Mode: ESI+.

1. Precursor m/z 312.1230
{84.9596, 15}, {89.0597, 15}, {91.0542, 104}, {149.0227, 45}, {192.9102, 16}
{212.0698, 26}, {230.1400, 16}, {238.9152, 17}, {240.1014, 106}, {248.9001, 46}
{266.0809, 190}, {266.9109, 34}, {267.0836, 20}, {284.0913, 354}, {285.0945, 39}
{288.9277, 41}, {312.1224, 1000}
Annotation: Losses from the precursor: C2H4 to 284.0913, C2H6O to 266.0809. Fragments: 284.0913 C16H14NO4+, 266.0809 C16H12NO3+. Ion C18H18NO4+, likely [M+H]+ of C18H17NO4; structure open. Eluted at 4.6 min.

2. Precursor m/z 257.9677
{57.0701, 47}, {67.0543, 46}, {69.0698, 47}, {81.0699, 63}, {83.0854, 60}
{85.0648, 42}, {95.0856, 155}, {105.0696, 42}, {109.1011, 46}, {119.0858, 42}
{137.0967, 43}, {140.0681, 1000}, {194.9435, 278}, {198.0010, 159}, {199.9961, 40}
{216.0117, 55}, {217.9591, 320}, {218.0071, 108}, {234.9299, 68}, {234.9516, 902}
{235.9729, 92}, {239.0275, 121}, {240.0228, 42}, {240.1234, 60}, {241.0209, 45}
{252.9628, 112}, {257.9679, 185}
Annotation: Likely inorganic or metal-containing ion. This scan alone may not settle the call. Eluted at 3.0 min.

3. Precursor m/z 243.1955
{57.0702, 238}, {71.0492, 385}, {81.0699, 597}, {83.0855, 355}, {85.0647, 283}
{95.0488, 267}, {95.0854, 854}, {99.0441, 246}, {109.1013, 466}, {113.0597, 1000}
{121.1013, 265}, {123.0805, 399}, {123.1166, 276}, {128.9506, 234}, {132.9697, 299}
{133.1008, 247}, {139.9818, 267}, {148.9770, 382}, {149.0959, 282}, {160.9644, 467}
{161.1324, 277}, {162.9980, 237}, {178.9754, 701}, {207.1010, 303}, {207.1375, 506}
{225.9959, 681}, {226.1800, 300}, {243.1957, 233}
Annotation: Fragment formulas: 113.0597 C6H9O2+, 95.0854 C7H11+, 81.0699 C6H9+. Ion C14H27O3+, likely [M+H]+ of C14H26O3; structure open. Eluted at 0.7 min.

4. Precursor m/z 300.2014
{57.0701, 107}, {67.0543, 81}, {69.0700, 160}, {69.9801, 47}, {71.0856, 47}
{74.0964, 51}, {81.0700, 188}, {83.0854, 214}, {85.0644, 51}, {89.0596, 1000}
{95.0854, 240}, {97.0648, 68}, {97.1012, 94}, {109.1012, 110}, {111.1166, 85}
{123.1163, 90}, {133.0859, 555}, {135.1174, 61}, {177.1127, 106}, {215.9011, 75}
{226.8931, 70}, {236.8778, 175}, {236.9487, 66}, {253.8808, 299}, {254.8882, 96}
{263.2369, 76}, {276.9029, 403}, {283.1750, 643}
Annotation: Losses from the precursor: NH3 to 283.1750. Fragment formulas: 283.1750 C12H27O7+, 133.0859 C6H13O3+, 95.0854 C7H11+, 89.0596 C4H9O2+. Likely Hexaethylene glycol, OCCOCCOCCOCCOCCOCCO or a close isomer (C12H26O7, [M+NH4]+). Likely class: Organooxygen compounds. Eluted at 2.5 min.
Possible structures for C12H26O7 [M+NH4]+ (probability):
Hexaethylene glycol, OCCOCCOCCOCCOCCOCCO: 0.44
something else: 0.56

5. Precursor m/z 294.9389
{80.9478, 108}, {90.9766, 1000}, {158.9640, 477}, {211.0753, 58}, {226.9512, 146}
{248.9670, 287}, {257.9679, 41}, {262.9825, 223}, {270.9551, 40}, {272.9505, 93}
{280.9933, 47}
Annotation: Likely inorganic or metal-containing ion. Eluted at 0.3 min.

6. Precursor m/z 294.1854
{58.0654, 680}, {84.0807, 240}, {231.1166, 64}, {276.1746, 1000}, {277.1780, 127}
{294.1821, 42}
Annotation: Losses from the precursor: H2O to 276.1746. Fragments: 276.1746 C20H22N+, 231.1166 C18H15+, 84.0807 C5H10N+, 58.0654 C3H8N+. Tentatively E-10-Hydroxyamitriptyline, CN(C)CCC=C1c2ccccc2CC(O)c2ccccc21 (C20H23NO, [M+H]+). Likely class: Dibenzocycloheptenes. Eluted at 4.2 min.
Possible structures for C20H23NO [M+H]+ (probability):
E-10-Hydroxyamitriptyline, CN(C)CCC=C1c2ccccc2CC(O)c2ccccc21: 0.70
CN(C)CCCC1(O)c2ccccc2C=Cc2ccccc21: 0.07
something else: 0.23

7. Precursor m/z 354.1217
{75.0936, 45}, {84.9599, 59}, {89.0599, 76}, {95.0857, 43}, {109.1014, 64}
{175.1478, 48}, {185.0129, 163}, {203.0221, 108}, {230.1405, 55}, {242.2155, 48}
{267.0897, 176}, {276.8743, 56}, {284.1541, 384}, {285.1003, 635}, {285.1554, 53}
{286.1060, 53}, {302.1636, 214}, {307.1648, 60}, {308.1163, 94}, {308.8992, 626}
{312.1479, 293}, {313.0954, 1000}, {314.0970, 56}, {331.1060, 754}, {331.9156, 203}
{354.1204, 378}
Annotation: Fragments with one fitting formula: 109.1014 C8H13+, 89.0599 C4H9O2+. No confident formula. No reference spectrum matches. Eluted at 4.9 min.

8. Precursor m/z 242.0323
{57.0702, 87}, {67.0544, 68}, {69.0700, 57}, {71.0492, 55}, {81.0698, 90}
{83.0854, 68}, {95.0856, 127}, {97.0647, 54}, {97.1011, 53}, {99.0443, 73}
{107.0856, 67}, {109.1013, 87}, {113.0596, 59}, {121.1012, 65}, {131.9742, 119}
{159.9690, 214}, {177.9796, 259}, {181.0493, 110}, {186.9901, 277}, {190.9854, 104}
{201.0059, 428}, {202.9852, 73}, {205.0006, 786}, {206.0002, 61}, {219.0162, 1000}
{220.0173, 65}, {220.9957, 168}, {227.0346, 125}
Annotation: Fragments with one fitting formula: 113.0596 C6H9O2+, 99.0443 C5H7O2+, 81.0698 C6H9+, 67.0544 C5H7+, 57.0702 C4H9+. No confident formula. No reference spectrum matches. Eluted at 0.4 min.

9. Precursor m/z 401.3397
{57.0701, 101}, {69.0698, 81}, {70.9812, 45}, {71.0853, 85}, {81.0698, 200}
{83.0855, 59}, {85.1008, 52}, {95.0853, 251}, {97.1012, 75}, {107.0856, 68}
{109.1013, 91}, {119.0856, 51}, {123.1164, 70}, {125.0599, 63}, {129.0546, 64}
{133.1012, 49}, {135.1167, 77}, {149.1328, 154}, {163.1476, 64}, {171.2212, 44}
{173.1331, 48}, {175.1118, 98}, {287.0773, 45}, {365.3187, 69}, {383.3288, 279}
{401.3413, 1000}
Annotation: Losses from the precursor: H2O to 383.3288, 2 H2O to 365.3187. Main product ions: 149.1328 C11H17+, 95.0853 C7H11+, 81.0698 C6H9+, 57.0701 C4H9+. Composition C27H45O2+; not identified further. Likely class: Steroids and steroid derivatives. Eluted at 0.2 min.

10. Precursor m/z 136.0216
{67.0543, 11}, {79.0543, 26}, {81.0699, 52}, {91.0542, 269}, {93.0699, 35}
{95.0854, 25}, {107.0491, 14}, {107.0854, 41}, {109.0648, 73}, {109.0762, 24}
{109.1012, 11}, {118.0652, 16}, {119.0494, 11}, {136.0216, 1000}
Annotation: Tentative composition C7H6NS+. The call may need more than this one scan. Eluted at 3.9 min.

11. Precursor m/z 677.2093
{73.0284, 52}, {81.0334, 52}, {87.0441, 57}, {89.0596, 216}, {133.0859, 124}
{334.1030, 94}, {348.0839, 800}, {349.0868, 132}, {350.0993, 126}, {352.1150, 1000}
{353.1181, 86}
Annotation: Fragments with one fitting formula: 133.0859 C6H13O3+, 89.0596 C4H9O2+, 87.0441 C4H7O2+, 81.0334 C5H5O+, 73.0284 C3H5O2+. No confident formula. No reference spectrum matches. Eluted at 4.6 min.

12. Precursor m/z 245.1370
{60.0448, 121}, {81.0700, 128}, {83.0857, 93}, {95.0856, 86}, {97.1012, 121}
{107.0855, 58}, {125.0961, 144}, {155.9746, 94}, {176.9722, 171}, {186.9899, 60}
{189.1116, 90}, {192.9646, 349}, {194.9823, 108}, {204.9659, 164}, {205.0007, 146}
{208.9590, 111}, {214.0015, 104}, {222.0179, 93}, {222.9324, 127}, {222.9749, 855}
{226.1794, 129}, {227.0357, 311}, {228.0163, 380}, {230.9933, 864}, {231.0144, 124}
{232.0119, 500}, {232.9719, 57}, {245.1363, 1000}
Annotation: Fragments with one fitting formula: 125.0961 C8H13O+, 97.1012 C7H13+, 83.0857 C6H11+, 81.0700 C6H9+, 60.0448 C2H6NO+. No confident formula. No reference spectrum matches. Eluted at 0.4 min.

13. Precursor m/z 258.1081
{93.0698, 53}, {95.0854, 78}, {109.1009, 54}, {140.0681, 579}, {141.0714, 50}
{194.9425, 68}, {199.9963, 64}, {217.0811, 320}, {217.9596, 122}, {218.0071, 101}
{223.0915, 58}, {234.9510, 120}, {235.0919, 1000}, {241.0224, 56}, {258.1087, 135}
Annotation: Fragments with one fitting formula: 109.1009 C8H13+, 95.0854 C7H11+, 93.0698 C7H9+. No confident formula. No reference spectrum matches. Eluted at 3.7 min.

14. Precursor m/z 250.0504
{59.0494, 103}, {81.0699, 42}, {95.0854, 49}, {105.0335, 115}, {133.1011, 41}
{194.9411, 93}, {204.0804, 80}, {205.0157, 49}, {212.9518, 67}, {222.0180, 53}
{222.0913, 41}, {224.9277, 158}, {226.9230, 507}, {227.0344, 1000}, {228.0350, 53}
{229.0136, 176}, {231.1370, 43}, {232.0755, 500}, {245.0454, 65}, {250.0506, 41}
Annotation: Likely metal adduct ion. Eluted at 0.5 min.

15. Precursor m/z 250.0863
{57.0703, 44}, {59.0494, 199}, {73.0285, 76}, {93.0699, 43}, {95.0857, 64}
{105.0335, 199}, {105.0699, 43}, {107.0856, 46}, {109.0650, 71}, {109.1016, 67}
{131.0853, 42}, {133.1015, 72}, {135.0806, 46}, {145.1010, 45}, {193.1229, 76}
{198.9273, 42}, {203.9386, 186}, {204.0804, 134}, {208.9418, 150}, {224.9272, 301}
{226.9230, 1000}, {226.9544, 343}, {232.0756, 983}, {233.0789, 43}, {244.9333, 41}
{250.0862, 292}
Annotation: Losses from the precursor: H2O to 232.0756, CH2O2 to 204.0804. Fragments: 232.0756 C16H10NO+, 204.0804 C15H10N+, 105.0335 C7H5O+, 73.0285 C3H5O2+. Ion C16H12NO2+, likely [M+H]+ of C16H11NO2; structure open. Eluted at 0.8 min.

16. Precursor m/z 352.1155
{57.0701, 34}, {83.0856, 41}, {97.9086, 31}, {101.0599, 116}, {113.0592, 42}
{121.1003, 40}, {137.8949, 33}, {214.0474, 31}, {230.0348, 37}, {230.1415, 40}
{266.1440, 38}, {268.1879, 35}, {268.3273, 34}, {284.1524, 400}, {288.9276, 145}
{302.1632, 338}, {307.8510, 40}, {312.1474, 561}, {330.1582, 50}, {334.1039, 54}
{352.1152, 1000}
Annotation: Fragments with one fitting formula: 113.0592 C6H9O2+, 101.0599 C5H9O2+, 83.0856 C6H11+, 57.0701 C4H9+. No confident formula. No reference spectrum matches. Eluted at 4.9 min.

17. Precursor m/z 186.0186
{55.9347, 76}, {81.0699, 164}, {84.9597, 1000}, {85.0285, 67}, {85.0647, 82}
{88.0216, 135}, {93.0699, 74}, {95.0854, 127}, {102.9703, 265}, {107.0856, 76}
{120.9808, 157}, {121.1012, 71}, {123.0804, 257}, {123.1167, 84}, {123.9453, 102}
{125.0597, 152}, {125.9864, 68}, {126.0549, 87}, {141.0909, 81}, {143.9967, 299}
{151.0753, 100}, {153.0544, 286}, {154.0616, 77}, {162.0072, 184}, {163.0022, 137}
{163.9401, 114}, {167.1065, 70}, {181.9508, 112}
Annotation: No confident formula. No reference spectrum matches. Eluted at 2.5 min.

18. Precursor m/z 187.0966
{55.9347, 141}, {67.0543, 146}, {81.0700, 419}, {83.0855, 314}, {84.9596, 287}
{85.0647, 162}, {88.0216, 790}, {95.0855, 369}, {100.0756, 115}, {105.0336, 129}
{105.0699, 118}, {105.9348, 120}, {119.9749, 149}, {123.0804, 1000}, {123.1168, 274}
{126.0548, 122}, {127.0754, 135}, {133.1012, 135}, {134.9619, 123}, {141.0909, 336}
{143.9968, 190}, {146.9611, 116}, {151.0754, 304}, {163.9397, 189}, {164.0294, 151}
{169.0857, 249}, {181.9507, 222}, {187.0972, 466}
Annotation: Losses from the precursor: H2O to 169.0857, 2 H2O to 151.0754, CH2O2 to 141.0909, CH2O2 + H2O to 123.0804. Fragments: 151.0754 C9H11O2+, 141.0909 C8H13O2+, 123.0804 C8H11O+, 95.0855 C7H11+, 83.0855 C6H11+, 81.0700 C6H9+. Ion C9H15O4+, likely [M+H]+ of C9H14O4; structure open. Eluted at 3.4 min.

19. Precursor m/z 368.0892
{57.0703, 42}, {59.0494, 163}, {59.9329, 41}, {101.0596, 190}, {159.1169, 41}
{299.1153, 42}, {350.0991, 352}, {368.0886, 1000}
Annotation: Tentative composition C18H19KNO5+. This ion alone may not settle the call. Eluted at 4.6 min.

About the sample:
Acquired on: Q Exactive
Method: C18 positive ESI Q Exactive Plus
Run type: blank
Dataset: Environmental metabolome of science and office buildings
